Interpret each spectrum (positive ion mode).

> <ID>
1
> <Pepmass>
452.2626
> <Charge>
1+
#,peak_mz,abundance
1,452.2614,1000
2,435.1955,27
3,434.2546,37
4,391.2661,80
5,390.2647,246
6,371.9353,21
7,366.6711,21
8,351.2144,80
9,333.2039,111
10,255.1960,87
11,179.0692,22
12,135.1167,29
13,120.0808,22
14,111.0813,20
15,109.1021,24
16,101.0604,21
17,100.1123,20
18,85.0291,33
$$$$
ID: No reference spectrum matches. Formula: undetermined. Precursor loses H2O to 434.2546. By mass alone: 111.0813 C7H11O+, 109.1021 C8H13+, 101.0604 C5H9O2+, 100.1123 C6H14N+, 85.0291 C4H5O2+. It comes off at 907 s.

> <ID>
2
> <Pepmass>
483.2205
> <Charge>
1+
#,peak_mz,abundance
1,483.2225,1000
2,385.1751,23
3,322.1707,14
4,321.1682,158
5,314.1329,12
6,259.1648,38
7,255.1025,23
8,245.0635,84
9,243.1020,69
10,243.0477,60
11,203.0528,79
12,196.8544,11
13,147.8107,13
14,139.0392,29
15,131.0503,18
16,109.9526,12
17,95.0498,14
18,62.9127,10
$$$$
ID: C22H36NaO10+; most likely C22H36O10 as [M+Na]+. No structure assigned. It comes off at 907 s.
Assigned peaks: 483.2225 = precursor | 321.1682 = C16H26NaO5+ | 255.1025 = C16H15O3+ | 243.1020 = C15H15O3+ | 203.0528 = C6H12NaO6+ | 139.0392 = C7H7O3+ | 131.0503 = C9H7O+ | 95.0498 = C6H7O+

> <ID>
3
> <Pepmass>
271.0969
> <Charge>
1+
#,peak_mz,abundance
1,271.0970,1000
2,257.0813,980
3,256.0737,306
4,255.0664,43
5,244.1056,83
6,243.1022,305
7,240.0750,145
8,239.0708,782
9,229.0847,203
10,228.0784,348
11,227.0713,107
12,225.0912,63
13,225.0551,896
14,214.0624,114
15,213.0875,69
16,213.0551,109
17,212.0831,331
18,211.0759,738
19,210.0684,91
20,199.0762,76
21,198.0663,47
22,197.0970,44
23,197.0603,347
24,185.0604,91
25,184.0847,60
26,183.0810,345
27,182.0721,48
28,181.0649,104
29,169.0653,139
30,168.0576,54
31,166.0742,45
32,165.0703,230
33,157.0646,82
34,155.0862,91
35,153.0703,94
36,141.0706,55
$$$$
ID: The ion is C16H15O4+. It comes off at 907 s.
Assigned peaks: 271.0970 = precursor | 256.0737 = C15H12O4+• | 255.0664 = C15H11O4+ (loss of CH4) | 243.1022 = C15H15O3+ (loss of CO) | 239.0708 = C15H11O3+ (loss of CH4O) | 227.0713 = C14H11O3+ (loss of C2H4O) | 225.0551 = C14H9O3+ (loss of C2H6O) | 213.0551 = C13H9O3+ (loss of C3H6O) | 211.0759 = C14H11O2+ (loss of C2H4O2) | 199.0762 = C13H11O2+ (loss of C3H4O2) | 197.0970 = C14H13O+ (loss of C2H2O3) | 197.0603 = C13H9O2+ (loss of C3H6O2) | 185.0604 = C12H9O2+ (loss of C4H6O2) | 183.0810 = C13H11O+ (loss of C3H4O3) | 181.0649 = C13H9O+ (loss of C3H6O3) | 169.0653 = C12H9O+ | 165.0703 = C13H9+ | 155.0862 = C12H11+ | 153.0703 = C12H9+ | 141.0706 = C11H9+

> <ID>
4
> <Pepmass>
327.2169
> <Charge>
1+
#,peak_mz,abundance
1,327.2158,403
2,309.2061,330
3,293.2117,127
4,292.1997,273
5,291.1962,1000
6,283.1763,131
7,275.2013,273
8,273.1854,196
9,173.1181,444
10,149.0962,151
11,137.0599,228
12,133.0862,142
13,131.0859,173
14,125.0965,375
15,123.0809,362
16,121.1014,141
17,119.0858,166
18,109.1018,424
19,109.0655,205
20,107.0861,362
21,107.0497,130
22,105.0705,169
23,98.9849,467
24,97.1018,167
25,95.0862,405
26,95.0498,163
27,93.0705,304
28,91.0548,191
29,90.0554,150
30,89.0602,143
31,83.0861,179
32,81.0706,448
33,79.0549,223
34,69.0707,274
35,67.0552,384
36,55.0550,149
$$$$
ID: C18H31O5+; most likely C18H30O5 as [M+H]+. No structure assigned. It comes off at 908 s.
Assigned peaks: 327.2158 = precursor | 291.1962 = C18H27O3+ (loss of 2 H2O) | 173.1181 = C9H17O3+ | 149.0962 = C10H13O+ | 137.0599 = C8H9O2+ | 131.0859 = C10H11+ | 125.0965 = C8H13O+ | 123.0809 = C8H11O+ | 121.1014 = C9H13+ | 119.0858 = C9H11+ | 109.1018 = C8H13+ | 109.0655 = C7H9O+ | 107.0861 = C8H11+ | 107.0497 = C7H7O+ | 105.0705 = C8H9+ | 97.1018 = C7H13+ | 95.0862 = C7H11+ | 95.0498 = C6H7O+ | 93.0705 = C7H9+ | 91.0548 = C7H7+ | 83.0861 = C6H11+ | 81.0706 = C6H9+ | 79.0549 = C6H7+ | 69.0707 = C5H9+ | 67.0552 = C5H7+ | 55.0550 = C4H7+

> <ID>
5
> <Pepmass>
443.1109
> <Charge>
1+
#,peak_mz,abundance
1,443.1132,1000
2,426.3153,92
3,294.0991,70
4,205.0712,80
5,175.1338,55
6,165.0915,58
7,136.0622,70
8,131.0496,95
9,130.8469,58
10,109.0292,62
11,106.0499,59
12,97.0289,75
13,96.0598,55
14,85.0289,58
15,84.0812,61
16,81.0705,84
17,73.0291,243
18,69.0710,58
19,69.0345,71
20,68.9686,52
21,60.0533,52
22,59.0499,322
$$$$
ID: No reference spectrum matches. Formula: undetermined. By mass alone: 136.0622 C5H6N5+, 131.0496 C9H7O+, 109.0292 C6H5O2+, 97.0289 C5H5O2+, 85.0289 C4H5O2+, 84.0812 C5H10N+, 81.0705 C6H9+, 73.0291 C3H5O2+, 59.0499 C3H7O+. It comes off at 909 s.

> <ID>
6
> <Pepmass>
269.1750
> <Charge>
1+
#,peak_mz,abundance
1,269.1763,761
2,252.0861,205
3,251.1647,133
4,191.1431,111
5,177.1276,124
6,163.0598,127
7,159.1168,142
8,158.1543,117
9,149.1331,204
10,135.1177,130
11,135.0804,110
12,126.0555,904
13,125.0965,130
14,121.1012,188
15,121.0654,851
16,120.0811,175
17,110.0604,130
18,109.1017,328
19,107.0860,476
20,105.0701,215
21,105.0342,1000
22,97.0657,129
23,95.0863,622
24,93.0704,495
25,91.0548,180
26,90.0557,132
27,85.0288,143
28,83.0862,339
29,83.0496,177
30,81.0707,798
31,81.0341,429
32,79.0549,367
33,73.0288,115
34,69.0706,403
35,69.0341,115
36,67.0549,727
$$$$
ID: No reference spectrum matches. Formula: undetermined. Precursor loses H2O to 251.1647. By mass alone: 149.1331 C11H17+, 135.1177 C10H15+, 125.0965 C8H13O+, 121.0654 C8H9O+, 120.0811 C8H10N+, 109.1017 C8H13+, 107.0860 C8H11+, 105.0701 C8H9+, 97.0657 C6H9O+, 95.0863 C7H11+, 93.0704 C7H9+, 91.0548 C7H7+, 90.0557 C3H8NO2+, 85.0288 C4H5O2+, 83.0862 C6H11+, 83.0496 C5H7O+, 81.0707 C6H9+, 81.0341 C5H5O+, 79.0549 C6H7+, 73.0288 C3H5O2+, 69.0706 C5H9+, 69.0341 C4H5O+, 67.0549 C5H7+. It comes off at 910 s.

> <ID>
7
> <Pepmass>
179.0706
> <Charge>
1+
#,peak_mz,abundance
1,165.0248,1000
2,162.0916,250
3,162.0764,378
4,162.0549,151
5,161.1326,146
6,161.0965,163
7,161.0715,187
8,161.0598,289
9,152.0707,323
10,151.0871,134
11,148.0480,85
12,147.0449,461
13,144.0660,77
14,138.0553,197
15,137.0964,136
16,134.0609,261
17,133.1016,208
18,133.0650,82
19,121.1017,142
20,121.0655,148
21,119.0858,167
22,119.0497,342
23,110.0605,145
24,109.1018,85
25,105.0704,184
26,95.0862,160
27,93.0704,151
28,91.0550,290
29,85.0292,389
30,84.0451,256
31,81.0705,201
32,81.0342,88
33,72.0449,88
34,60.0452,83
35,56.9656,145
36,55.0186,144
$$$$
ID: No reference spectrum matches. Formula: undetermined. Precursor loses H2O to 161.0598, CH4O to 147.0449, C2H4O2 to 119.0497, C2H2O3 to 105.0704. By mass alone: 138.0553 C7H8NO2+, 133.0650 C9H9O+, 121.0655 C8H9O+, 119.0858 C9H11+, 110.0605 C6H8NO+, 105.0704 C8H9+, 93.0704 C7H9+, 91.0550 C7H7+, 85.0292 C4H5O2+, 84.0451 C4H6NO+, 81.0705 C6H9+, 81.0342 C5H5O+, 72.0449 C3H6NO+, 60.0452 C2H6NO+, 55.0186 C3H3O+. It comes off at 913 s.

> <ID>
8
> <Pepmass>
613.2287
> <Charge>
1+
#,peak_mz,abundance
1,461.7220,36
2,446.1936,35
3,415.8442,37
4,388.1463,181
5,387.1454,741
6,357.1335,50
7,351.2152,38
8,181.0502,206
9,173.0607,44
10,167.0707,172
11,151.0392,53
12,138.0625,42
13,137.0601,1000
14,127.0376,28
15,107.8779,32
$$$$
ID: C32H37O12+; most likely C32H36O12 as [M+H]+. No structure assigned. Class: Furanoid lignans. It comes off at 914 s.
Assigned peaks: 387.1454 = C21H23O7+ | 181.0502 = C9H9O4+ | 173.0607 = C11H9O2+ | 167.0707 = C9H11O3+ | 151.0392 = C8H7O3+ | 137.0601 = C8H9O2+

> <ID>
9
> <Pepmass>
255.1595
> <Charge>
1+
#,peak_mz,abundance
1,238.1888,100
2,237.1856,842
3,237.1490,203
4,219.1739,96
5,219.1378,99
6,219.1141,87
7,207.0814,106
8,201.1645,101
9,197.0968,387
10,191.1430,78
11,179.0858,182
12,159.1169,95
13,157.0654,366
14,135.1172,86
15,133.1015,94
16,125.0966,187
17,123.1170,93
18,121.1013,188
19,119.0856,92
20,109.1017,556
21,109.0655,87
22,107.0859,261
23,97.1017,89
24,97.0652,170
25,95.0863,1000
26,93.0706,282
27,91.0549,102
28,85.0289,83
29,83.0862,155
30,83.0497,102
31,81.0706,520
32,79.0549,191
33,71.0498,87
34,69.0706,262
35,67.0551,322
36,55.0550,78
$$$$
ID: C14H23O4+; most likely C14H22O4 as [M+H]+. No structure assigned. It comes off at 917 s.
Structure candidates for C14H22O4 [M+H]+, most likely first: 10-acetyloxydeca-2,8-dienyl acetate, CC(=O)OCC=CCCCCC=CCOC(C)=O 0.06 | not listed 0.94
Assigned peaks: 237.1490 = C14H21O3+ (loss of H2O) | 159.1169 = C12H15+ (loss of C2H8O4) | 157.0654 = C11H9O+ (loss of C3H14O3) | 135.1172 = C10H15+ | 133.1015 = C10H13+ | 125.0966 = C8H13O+ | 123.1170 = C9H15+ | 121.1013 = C9H13+ | 119.0856 = C9H11+ | 109.1017 = C8H13+ | 109.0655 = C7H9O+ | 107.0859 = C8H11+ | 97.1017 = C7H13+ | 97.0652 = C6H9O+ | 95.0863 = C7H11+ | 93.0706 = C7H9+ | 91.0549 = C7H7+ | 85.0289 = C4H5O2+ | 83.0862 = C6H11+ | 83.0497 = C5H7O+ | 81.0706 = C6H9+ | 79.0549 = C6H7+ | 71.0498 = C4H7O+ | 69.0706 = C5H9+ | 67.0551 = C5H7+ | 55.0550 = C4H7+

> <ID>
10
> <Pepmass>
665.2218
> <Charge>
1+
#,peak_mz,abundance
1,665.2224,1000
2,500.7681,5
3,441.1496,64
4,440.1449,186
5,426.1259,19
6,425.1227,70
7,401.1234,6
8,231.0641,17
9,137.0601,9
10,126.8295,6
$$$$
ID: C33H38NaO13+; most likely C33H38O13 as [M+Na]+. No structure assigned. It comes off at 919 s.

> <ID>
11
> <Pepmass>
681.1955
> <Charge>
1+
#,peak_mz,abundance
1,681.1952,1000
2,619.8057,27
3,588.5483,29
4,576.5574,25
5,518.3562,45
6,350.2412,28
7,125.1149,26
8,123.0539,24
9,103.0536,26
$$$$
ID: The ion is C33H38KO13+. Another ion of the same compound would help confirm this. It comes off at 922 s.

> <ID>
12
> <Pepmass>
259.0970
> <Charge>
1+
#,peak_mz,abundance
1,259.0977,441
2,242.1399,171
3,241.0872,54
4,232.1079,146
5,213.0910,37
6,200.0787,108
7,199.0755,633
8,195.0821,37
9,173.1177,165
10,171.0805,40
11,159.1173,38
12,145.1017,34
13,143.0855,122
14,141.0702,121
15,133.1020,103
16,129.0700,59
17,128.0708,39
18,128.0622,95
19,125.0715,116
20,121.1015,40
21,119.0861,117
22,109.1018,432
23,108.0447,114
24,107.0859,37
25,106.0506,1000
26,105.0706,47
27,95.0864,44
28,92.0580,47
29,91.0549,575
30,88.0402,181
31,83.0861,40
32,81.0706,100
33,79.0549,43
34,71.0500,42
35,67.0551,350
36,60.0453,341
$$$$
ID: Best ion formula, uncertain: C15H15O4+. It comes off at 922 s.

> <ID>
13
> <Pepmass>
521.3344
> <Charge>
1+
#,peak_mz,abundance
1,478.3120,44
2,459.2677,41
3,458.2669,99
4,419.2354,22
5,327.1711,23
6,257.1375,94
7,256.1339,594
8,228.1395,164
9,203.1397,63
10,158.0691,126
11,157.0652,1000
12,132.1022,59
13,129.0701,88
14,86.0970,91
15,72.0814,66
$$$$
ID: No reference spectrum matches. Ranked ion formulas (unconfirmed): C27H45N4O6+ (score 0.20, explains 77%). By mass alone: 157.0652 C11H9O+, 132.1022 C6H14NO2+, 129.0701 C10H9+, 86.0970 C5H12N+, 72.0814 C4H10N+. It comes off at 924 s.

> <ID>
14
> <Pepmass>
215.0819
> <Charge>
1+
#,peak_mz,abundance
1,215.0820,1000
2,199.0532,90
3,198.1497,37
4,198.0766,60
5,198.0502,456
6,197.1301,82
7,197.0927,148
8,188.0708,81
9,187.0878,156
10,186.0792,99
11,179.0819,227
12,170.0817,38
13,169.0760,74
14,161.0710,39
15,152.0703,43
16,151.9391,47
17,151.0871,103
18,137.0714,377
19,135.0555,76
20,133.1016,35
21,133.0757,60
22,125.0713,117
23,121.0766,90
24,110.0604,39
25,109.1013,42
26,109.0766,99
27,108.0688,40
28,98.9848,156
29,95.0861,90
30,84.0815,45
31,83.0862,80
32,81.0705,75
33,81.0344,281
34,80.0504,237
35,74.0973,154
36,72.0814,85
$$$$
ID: The ion is C12H11N2O2+. It comes off at 924 s.

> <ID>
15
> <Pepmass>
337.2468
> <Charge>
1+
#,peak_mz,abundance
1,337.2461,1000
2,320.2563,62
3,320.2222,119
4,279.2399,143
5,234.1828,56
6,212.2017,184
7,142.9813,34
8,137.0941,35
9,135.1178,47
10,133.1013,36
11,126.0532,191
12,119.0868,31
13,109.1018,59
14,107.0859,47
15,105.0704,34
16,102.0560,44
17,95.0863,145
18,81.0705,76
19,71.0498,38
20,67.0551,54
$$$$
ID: Best ion formula, uncertain: C17H34N2NaO3+. It comes off at 925 s.
Assigned peaks: 337.2461 = precursor | 320.2222 = C17H31NNaO3+ (loss of NH3) | 212.2017 = C13H26NO+ | 137.0941 = C7H14NaO+ | 135.1178 = C10H15+ | 133.1013 = C10H13+ | 126.0532 = C4H9NNaO2+ | 119.0868 = C9H11+ | 109.1018 = C8H13+ | 107.0859 = C8H11+ | 105.0704 = C8H9+ | 102.0560 = C4H8NO2+ | 95.0863 = C7H11+ | 81.0705 = C6H9+ | 71.0498 = C4H7O+ | 67.0551 = C5H7+

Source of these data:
Organism: Cyrtopodium glutiniferum
Instrument: Q Exactive Plus
Preparation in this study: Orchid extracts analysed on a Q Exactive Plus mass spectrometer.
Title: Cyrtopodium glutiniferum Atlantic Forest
